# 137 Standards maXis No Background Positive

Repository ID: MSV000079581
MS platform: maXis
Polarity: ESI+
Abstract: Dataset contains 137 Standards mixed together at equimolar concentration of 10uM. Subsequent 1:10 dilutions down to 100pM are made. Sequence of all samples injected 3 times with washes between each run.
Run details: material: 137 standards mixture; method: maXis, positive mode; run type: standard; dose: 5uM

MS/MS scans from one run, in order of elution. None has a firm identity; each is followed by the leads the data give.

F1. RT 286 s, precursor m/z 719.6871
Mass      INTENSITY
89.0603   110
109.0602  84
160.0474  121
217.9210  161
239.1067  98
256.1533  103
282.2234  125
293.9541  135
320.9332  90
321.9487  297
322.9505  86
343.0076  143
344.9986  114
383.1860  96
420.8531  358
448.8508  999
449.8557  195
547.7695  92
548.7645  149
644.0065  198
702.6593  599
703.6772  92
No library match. Formula: undetermined. Neutral losses: NH3 to 702.6593. Fragments with one fitting formula: 89.0603 C4H9O2+.

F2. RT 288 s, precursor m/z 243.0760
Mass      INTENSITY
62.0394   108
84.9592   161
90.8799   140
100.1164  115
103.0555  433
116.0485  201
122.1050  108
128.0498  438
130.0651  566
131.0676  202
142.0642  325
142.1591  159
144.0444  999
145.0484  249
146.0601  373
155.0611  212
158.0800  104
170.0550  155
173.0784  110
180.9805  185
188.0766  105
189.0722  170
C13H11N2O3+; most likely C13H10N2O3 as [M+H]+. No structure assigned.

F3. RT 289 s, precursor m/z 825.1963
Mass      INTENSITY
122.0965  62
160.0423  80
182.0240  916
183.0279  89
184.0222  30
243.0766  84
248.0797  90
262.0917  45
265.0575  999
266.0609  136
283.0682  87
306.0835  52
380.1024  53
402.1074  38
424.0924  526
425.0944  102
[2M+Na]+ of C19H19N3O5S; a weak lead is oxacillin, Cc1onc(-c2ccccc2)c1C(=O)NC1C(=O)N2C1SC(C)(C)C2C(=O)O or something close to it. Another ion of the same compound would help confirm this.

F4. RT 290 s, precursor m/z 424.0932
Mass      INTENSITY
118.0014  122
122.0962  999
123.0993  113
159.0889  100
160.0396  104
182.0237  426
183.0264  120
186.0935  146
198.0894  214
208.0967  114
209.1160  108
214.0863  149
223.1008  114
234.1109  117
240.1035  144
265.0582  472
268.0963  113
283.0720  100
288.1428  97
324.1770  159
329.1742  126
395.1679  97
Tentative composition C19H19N3NaO5S+.

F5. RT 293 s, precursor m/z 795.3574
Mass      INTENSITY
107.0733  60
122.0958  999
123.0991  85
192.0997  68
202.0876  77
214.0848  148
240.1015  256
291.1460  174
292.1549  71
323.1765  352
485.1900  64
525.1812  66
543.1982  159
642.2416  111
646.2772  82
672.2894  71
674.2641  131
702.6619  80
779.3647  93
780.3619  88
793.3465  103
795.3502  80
C44H51N4O10+; most likely C44H50N4O10 as [M+H]+. No structure assigned.

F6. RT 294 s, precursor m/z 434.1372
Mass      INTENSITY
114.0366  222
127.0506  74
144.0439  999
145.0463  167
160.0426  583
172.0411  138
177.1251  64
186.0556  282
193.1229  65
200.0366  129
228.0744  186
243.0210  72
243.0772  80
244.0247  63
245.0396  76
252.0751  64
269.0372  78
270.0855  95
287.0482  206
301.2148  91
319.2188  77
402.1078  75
[M+H]+ of C20H23N3O6S; a weak lead is COC(=O)C(NC(=O)c1c(-c2ccccc2)noc1C)C1NC(C(=O)O)C(C)(C)S1 or something close to it.
Chance of each structure for C20H23N3O6S [M+H]+: COC(=O)C(NC(=O)c1c(-c2ccccc2)noc1C)C1NC(C(=O)O)C(C)(C)S1 (0.43) | something else (0.57)

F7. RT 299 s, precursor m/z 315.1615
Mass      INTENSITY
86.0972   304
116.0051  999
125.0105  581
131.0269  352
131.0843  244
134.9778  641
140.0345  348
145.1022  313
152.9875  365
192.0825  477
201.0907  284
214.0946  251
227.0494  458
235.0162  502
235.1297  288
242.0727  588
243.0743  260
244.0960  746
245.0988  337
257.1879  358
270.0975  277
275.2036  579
Composition C19H24ClN2+; not identified further. A better scan would help confirm this. Some main peaks are unassigned, so the spectrum may be mixed.

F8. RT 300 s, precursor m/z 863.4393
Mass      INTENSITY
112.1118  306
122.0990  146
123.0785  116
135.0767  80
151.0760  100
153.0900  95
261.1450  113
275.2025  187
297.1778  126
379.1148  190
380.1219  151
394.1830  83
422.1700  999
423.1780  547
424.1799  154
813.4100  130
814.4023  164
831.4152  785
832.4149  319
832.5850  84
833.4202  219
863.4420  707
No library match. Formula: undetermined. Neutral losses: CH4O to 831.4152. Fragments with one fitting formula: 112.1118 C7H14N+.

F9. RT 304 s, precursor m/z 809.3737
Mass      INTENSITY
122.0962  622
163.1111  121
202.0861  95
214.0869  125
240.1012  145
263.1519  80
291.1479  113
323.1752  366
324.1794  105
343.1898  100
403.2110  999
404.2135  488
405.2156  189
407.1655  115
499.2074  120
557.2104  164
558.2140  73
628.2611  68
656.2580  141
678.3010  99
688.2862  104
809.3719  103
C45H53N4O10+; most likely C45H52N4O10 as [M+H]+. No structure assigned. A better scan would help confirm this.
Chance of each structure for C45H52N4O10 [M+H]+: CCC1=CC2CN(C1)Cc1c([nH]c3ccccc13)C(C(=O)OC)(c1cc3c(cc1OC)N(C)C1C(O)(C(=O)OC)C(OC(C)=O)C4(CC(=O)O)C=CCN5CCC31C54)C2 (in silico) (0.12) | something else (0.88)

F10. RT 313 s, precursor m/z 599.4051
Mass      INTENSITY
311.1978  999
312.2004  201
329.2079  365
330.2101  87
[2M+Na]+ of C19H28O2; a weak lead is Testosterone, CC12CCC(=O)C=C1CCC1C2CCC2(C)C(O)CCC12 or something close to it. Another ion of the same compound would help confirm this.

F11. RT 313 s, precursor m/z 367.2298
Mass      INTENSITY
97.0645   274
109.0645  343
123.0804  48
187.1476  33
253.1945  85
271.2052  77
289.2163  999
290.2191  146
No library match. Formula candidates: C21H35O3S+, score 0.54; C24H31O3+, score 0.15.

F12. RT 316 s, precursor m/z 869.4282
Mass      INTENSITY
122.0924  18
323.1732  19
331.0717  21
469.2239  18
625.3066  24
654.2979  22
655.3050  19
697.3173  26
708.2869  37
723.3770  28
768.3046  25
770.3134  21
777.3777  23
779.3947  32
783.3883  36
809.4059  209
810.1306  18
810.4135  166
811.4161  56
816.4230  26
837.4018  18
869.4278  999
Tentative composition C46H62N4NaO11+.

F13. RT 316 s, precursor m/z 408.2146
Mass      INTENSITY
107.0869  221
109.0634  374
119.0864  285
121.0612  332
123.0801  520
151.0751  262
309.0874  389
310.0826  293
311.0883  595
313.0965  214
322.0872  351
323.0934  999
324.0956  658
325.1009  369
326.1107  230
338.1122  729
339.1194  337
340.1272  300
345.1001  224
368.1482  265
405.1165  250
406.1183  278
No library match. Formula: undetermined. Fragments with one fitting formula: 119.0864 C9H11+, 107.0869 C8H11+.

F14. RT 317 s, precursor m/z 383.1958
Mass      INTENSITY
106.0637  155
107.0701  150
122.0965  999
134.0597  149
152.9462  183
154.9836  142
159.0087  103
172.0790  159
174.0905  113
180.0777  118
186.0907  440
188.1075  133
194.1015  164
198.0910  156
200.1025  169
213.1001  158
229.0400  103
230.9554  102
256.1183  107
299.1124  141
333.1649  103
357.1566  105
C22H27N2O4+; most likely C22H26N2O4 as [M+H]+. No structure assigned.

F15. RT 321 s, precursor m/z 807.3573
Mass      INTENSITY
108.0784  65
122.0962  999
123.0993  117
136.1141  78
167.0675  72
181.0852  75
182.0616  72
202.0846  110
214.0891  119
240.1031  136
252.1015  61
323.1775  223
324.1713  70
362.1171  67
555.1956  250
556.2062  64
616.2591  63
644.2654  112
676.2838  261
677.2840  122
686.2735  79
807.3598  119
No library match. Formula: undetermined. Fragments with one fitting formula: 122.0962 C8H12N+.

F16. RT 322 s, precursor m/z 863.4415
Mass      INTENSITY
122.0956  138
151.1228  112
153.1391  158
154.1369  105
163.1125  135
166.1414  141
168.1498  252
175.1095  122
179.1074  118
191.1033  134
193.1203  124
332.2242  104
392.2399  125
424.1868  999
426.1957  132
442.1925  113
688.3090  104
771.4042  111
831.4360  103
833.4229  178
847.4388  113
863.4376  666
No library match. Formula: undetermined. Fragments with one fitting formula: 163.1125 C11H15O+, 153.1391 C9H17N2+, 151.1228 C9H15N2+.

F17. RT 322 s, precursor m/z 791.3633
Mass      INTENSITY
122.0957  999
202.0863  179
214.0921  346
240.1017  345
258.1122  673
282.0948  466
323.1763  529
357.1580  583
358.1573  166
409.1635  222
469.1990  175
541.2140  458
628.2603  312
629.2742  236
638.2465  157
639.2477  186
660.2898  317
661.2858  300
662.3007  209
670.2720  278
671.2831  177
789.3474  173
C45H51N4O9+; most likely C45H50N4O9 as [M+H]+. No structure assigned.
Chance of each structure for C45H50N4O9 [M+H]+: CCC1=CC2CN(C1)Cc1c([nH]c3ccccc13)C(C(=O)OC)(c1cc3c(cc1OC)N(C=O)C1C(O)(C(=O)OC)C(OC(C)=O)C4(CC)C=CCN5C=CC31C54)C2 (in silico) (0.09) | CCC1=CC2CN(C1)Cc1c([nH]c3ccccc13)C(C(=O)OC)(c1cc3c(cc1OC)N(C=O)C1C4(OCOC4=O)C(OC(C)=O)C4(CC)C=CCN5CCC31C54)C2 (in silico) (0.03) | something else (0.88)

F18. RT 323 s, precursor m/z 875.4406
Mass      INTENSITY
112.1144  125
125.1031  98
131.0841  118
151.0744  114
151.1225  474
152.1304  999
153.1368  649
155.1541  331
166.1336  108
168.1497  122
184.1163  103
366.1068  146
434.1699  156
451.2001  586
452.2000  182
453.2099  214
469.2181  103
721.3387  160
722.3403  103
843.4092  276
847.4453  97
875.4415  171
Tentative composition C47H63N4O12+.
Chance of each structure for C47H62N4O12 [M+H]+: COC1C=COC2(C)Oc3c(C)c(O)c4c(c3C2=O)C(=O)C(C=NN2CCN(C3CCCC3)CC2)=C(NC(=O)C(C)=CC=CC(C)C(O)C(C)C(O)C(C)C(OC(C)=O)C1C)C4=O (0.22) | COC1C=COC2(C)OC3C#CC(=O)c4c(O)c(c(C=NN5CCN(C6CCCC6)CC5)c(O)c4C3=C2O)NC(=O)C(C)=CC=CC(C)C(O)C(C)C(O)C(C)C(OC(C)=O)C1C (0.09) | COC1C=COC2(C)Oc3c(C)c(O)c4c(O)c(c(C=NN5CCN(C6CCCC6)CC5)c(O)c4c3C2=O)NC(=O)C(C)=CC=CC(C)C(O)C(C)C(=O)C(C)C(OC(C)=O)C1C (0.09) | C=C1C=CC=C(C)C(=O)Nc2c(C=NN3CCN(C4CCCC4)CC3)c(O)c3c4c(c(C)c(O)c3c2O)OC(C)(OC=CC(OC)C(C)C(OC(C)=O)C(C)C(O)C(C)C1O)C4=O (0.08) | COC1C=COC2(C)Oc3c(C)c(O)c4c(O)c(c(C=NN5CCN(C6CCCC6)CC5)c(O)c4c3C2=O)NC(=O)C(C)=CC=CC(C)C(=O)C(C)C(O)C(C)C(OC(C)=O)C1C (0.07) | something else (0.45)

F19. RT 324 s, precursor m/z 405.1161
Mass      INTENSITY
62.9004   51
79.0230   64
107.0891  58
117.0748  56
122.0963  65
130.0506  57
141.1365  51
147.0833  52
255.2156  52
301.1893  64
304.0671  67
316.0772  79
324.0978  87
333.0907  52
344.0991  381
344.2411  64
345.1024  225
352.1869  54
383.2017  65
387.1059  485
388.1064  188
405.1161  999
Tentatively Tosufloxacin, NC1CCN(c2nc3c(cc2F)c(=O)c(C(=O)O)cn3-c2ccc(F)cc2F)C1 (C19H15F3N4O3, [M+H]+). Likely class: Diazanaphthalenes.
Chance of each structure for C19H15F3N4O3 [M+H]+: Tosufloxacin, NC1CCN(c2nc3c(cc2F)c(=O)c(C(=O)O)cn3-c2ccc(F)cc2F)C1 (0.56) | NC1CCN(c2nc3c(-c4ccc(F)cc4F)cc(C(=O)O)c(=O)n3cc2F)C1 (0.04) | something else (0.40)

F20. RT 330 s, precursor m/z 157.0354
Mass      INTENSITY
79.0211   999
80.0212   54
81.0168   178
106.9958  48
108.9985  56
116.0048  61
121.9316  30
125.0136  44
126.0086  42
Tentative composition C4H13O2S2+. This spectrum alone may not be enough to confirm it.

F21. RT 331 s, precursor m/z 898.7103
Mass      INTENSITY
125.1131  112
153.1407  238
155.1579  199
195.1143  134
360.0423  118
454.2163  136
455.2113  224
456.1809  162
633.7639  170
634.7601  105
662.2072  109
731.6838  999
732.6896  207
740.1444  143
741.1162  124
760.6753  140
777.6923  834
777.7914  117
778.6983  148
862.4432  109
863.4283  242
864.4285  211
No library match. Formula: undetermined.

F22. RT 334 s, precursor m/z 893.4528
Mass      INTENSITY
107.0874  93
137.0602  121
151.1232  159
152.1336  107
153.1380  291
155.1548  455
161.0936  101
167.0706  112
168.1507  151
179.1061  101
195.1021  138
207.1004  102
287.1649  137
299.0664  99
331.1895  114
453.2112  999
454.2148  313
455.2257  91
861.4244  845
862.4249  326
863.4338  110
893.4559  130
[M+H]+ of C47H64N4O13; a weak lead is COC1C=COC2(C)Oc3c(C)c(O)c4c(O)c(c(C=NN5CCN(C6CCCC6)CC5)c(O)c4c3C2=O)NC(=O)C(CO)=CC=CC(C)C(O)C(C)C(O)C(C)C(OC(C)=O)C1C or something close to it. Likely class: Naphthofurans.
Chance of each structure for C47H64N4O13 [M+H]+: COC1C=COC2(C)Oc3c(C)c(O)c4c(O)c(c(C=NN5CCN(C6CCCC6)CC5)c(O)c4c3C2=O)NC(=O)C(CO)=CC=CC(C)C(O)C(C)C(O)C(C)C(OC(C)=O)C1C (0.05) | COC1C=COC2(C)Oc3c(C)c(O)c4c(O)c(c(C=NN5CCN(C6CCCC6)CC5)c(O)c4c3C2=O)NC(=O)C(C)=CC=CC(CO)C(O)C(C)C(O)C(C)C(OC(C)=O)C1C (0.05) | COC1C=COC2(C)Oc3c(C)c(O)c4c(O)c(c(C=NN5CCN(C6CCCC6)CC5)c(O)c4c3C2=O)NC(=O)C(C)=CC2OC2C(C)C(O)C(C)C(O)C(C)C(OC(C)=O)C1C (0.03) | something else (0.87)
